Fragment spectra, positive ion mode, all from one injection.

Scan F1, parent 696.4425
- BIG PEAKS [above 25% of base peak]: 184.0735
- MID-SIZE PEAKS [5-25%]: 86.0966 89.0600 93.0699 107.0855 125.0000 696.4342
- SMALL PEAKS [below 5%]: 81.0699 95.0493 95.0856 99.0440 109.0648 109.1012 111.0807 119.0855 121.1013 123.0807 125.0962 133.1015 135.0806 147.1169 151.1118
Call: Ranked ion formulas (unconfirmed): C34H67NO11P+ (100% of fragment height). By mass alone: 107.0855 C8H11+, 93.0699 C7H9+, 89.0600 C4H9O2+, 86.0966 C5H12N+. RT 6.2 min.

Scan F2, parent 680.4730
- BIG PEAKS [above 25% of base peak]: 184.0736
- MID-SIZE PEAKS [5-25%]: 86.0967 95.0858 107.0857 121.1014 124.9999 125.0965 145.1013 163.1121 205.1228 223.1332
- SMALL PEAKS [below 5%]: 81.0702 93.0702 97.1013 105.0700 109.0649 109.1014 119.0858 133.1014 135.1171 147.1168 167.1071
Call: By mass alone: 163.1121 C11H15O+, 107.0857 C8H11+, 95.0858 C7H11+, 86.0967 C5H12N+. RT 6.3 min.

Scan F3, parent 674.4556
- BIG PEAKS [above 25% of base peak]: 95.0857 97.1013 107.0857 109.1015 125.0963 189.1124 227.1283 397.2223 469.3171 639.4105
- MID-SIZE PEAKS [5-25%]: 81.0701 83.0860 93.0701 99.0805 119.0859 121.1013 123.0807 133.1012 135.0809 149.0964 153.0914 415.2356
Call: By mass alone: 119.0859 C9H11+, 109.1015 C8H13+, 107.0857 C8H11+, 97.1013 C7H13+, 95.0857 C7H11+, 93.0701 C7H9+, 83.0860 C6H11+, 81.0701 C6H9+. RT 6.6 min.

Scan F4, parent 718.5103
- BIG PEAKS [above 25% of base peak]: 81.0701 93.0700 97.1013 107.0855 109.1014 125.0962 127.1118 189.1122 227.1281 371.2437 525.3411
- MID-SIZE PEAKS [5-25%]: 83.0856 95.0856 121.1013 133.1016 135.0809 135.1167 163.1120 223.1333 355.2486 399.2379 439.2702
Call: Ranked ion formulas (unconfirmed): C38H72NO11+ (91% of fragment height). Assuming C38H72NO11+: main product ions: 399.2379 C21H35O7+, 371.2437 C20H35O6+, 355.2486 C20H35O5+, 227.1281 C12H19O4+, 223.1333 C13H19O3+, 189.1122 C9H17O4+, 163.1120 C11H15O+, 135.1167 C10H15+, 127.1118 C8H15O+, 109.1014 C8H13+, 107.0855 C8H11+, 97.1013 C7H13+, 95.0856 C7H11+, 93.0700 C7H9+, 83.0856 C6H11+, 81.0701 C6H9+. RT 6.7 min.

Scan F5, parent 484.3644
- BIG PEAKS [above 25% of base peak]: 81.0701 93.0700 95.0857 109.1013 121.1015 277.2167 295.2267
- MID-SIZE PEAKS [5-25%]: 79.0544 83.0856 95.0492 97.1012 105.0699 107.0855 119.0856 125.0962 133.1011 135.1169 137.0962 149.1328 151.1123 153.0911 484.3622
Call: C27H50NO6+; most likely C27H46O6 as [M+NH4]+. No structure assigned. (p = 0.73). RT 6.9 min.
Peaks:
  79.0544: C6H7+
  81.0701: C6H9+
  83.0856: C6H11+
  93.0700: C7H9+
  95.0492: C6H7O+
  95.0857: C7H11+
  97.1012: C7H13+
  105.0699: C8H9+
  107.0855: C8H11+
  109.1013: C8H13+
  119.0856: C9H11+
  135.1169: C10H15+
  137.0962: C9H13O+
  149.1328: C11H17+
  151.1123: C10H15O+
  153.0911: C9H13O2+
  277.2167: C18H29O2+
  295.2267: C18H31O3+ (loss of C9H19NO3)
  484.3622: C27H50NO6+ (precursor)

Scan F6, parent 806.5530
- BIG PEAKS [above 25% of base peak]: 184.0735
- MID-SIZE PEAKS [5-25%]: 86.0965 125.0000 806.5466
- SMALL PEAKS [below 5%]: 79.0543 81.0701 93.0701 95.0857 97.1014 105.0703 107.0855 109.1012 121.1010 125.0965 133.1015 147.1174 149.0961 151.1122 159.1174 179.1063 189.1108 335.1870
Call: Composition C42H81NO11P+; not identified further. Likely class: Glycerophospholipids. This scan alone may not settle the call. (p = 0.92). RT 7.0 min.
Peaks:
  81.0701: C6H9+
  86.0965: C5H12N+
  107.0855: C8H11+
  109.1012: C8H13+
  125.0000: C2H6O4P+
  184.0735: C5H15NO4P+
  806.5466: C42H81NO11P+ (precursor)

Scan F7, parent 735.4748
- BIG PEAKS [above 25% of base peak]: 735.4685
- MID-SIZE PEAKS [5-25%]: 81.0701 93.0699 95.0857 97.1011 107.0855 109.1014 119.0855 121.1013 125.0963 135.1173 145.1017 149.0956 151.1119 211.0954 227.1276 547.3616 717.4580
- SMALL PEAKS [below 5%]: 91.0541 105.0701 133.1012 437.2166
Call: By mass alone: 151.1119 C10H15O+, 135.1173 C10H15+, 119.0855 C9H11+, 109.1014 C8H13+, 107.0855 C8H11+, 105.0701 C8H9+, 97.1011 C7H13+, 95.0857 C7H11+, 93.0699 C7H9+, 91.0541 C7H7+, 81.0701 C6H9+. RT 7.1 min.

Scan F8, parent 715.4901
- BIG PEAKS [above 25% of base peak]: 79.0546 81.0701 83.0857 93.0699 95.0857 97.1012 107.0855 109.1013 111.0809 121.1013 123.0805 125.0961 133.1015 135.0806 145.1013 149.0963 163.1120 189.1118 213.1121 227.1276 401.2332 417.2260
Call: Ranked ion formulas (unconfirmed): C41H67N2O8+ (100% of fragment height). By mass alone: 163.1120 C11H15O+, 111.0809 C7H11O+, 109.1013 C8H13+, 107.0855 C8H11+, 97.1012 C7H13+, 95.0857 C7H11+, 93.0699 C7H9+, 83.0857 C6H11+, 81.0701 C6H9+, 79.0546 C6H7+. RT 7.1 min.

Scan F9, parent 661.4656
- BIG PEAKS [above 25% of base peak]: 81.0704 83.0859 93.0703 95.0856 105.0703 107.0856 109.1012 119.0856 121.1012 133.1017 135.1172 145.1016 147.1175 155.1437 159.1173 215.1442 227.1269 229.1603 347.2186 417.3159 435.3260 643.4396
Call: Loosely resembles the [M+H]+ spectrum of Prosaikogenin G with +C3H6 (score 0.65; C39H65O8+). By mass alone: 159.1173 C12H15+, 155.1437 C10H19O+, 135.1172 C10H15+, 119.0856 C9H11+, 109.1012 C8H13+, 107.0856 C8H11+, 105.0703 C8H9+, 95.0856 C7H11+, 93.0703 C7H9+, 83.0859 C6H11+, 81.0704 C6H9+. RT 7.2 min.

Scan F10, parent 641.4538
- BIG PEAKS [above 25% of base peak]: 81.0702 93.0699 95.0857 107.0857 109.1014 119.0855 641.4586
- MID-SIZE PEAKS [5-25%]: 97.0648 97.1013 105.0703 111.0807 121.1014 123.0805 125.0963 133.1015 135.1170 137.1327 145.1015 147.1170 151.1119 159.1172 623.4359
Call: Ranked ion formulas (unconfirmed): C36H66O7P+ (96% of fragment height); C38H61N2O6+ (96% of fragment height). By mass alone: 159.1172 C12H15+, 151.1119 C10H15O+, 137.1327 C10H17+, 135.1170 C10H15+, 119.0855 C9H11+, 111.0807 C7H11O+, 109.1014 C8H13+, 107.0857 C8H11+, 105.0703 C8H9+, 97.1013 C7H13+, 95.0857 C7H11+, 93.0699 C7H9+, 81.0702 C6H9+. RT 7.2 min.

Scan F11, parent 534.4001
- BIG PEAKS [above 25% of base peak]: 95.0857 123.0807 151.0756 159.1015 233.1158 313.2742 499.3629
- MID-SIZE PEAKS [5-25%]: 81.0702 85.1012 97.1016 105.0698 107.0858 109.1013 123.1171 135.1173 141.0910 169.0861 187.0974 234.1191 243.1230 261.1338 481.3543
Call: Ranked ion formulas (unconfirmed): C28H56NO8+ (91% of fragment height). Assuming C28H56NO8+: fragments: 499.3629 C28H51O7+, 481.3543 C28H49O6+, 313.2742 C19H37O3+, 261.1338 C12H21O6+, 243.1230 C12H19O5+, 187.0974 C9H15O4+, 169.0861 C9H13O3+, 159.1015 C8H15O3+, 151.0756 C9H11O2+, 141.0910 C8H13O2+, 135.1173 C10H15+, 123.1171 C9H15+, 109.1013 C8H13+, 107.0858 C8H11+, 105.0698 C8H9+, 97.1016 C7H13+, 95.0857 C7H11+, 85.1012 C6H13+, 81.0702 C6H9+. Neutral losses: H2O + NH3 to 499.3629. RT 7.3 min.

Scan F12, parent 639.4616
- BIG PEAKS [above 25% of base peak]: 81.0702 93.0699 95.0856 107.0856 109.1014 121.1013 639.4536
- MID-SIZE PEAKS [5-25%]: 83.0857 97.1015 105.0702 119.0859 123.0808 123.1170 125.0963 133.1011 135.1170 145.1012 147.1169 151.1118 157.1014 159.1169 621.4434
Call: Ranked ion formulas (unconfirmed): C40H63O6+ (100% of fragment height). If right, neutral C40H62O6, [M+H]+. Assuming C40H63O6+: fragments: 159.1169 C12H15+, 157.1014 C12H13+, 151.1118 C10H15O+, 135.1170 C10H15+, 123.1170 C9H15+, 119.0859 C9H11+, 109.1014 C8H13+, 107.0856 C8H11+, 105.0702 C8H9+, 97.1015 C7H13+, 95.0856 C7H11+, 93.0699 C7H9+, 83.0857 C6H11+, 81.0702 C6H9+. RT 7.3 min.

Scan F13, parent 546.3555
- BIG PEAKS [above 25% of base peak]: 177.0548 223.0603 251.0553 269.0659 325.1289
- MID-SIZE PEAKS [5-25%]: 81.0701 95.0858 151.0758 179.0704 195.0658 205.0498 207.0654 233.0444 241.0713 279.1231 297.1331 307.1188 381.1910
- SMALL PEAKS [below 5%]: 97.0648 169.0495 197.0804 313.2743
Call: Ranked ion formulas (unconfirmed): C28H53NO7P+ (100% of fragment height); C26H54NNaO7P+ (96% of fragment height); C30H48N3O6+ (100% of fragment height). By mass alone: 95.0858 C7H11+, 81.0701 C6H9+. RT 7.6 min.

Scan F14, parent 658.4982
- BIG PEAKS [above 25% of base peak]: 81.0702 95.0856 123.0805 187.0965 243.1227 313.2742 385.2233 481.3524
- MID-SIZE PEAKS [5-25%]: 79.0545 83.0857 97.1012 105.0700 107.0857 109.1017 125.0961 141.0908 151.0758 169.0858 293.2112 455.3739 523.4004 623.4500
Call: By mass alone: 109.1017 C8H13+, 107.0857 C8H11+, 105.0700 C8H9+, 97.1012 C7H13+, 95.0856 C7H11+, 83.0857 C6H11+, 81.0702 C6H9+, 79.0545 C6H7+. RT 8.2 min.

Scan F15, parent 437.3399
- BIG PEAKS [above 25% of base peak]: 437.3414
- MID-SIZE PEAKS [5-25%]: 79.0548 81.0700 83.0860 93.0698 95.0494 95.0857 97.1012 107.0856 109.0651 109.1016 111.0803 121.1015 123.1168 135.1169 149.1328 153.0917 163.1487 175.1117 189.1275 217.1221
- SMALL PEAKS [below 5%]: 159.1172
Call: Composition C30H45O2+; not identified further. This scan alone may not settle the call. (p = 0.92). RT 8.2 min.
Peaks:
  79.0548: C6H7+
  81.0700: C6H9+
  83.0860: C6H11+
  93.0698: C7H9+
  95.0494: C6H7O+
  95.0857: C7H11+
  97.1012: C7H13+
  107.0856: C8H11+
  109.0651: C7H9O+
  109.1016: C8H13+
  111.0803: C7H11O+
  123.1168: C9H15+
  135.1169: C10H15+
  149.1328: C11H17+
  153.0917: C9H13O2+
  159.1172: C12H15+
  163.1487: C12H19+
  175.1117: C12H15O+
  189.1275: C13H17O+
  217.1221: C14H17O2+
  437.3414: C30H45O2+ (precursor)

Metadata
MS platform: Q Exactive
Run type: blank
Project: Homechem LCMS data
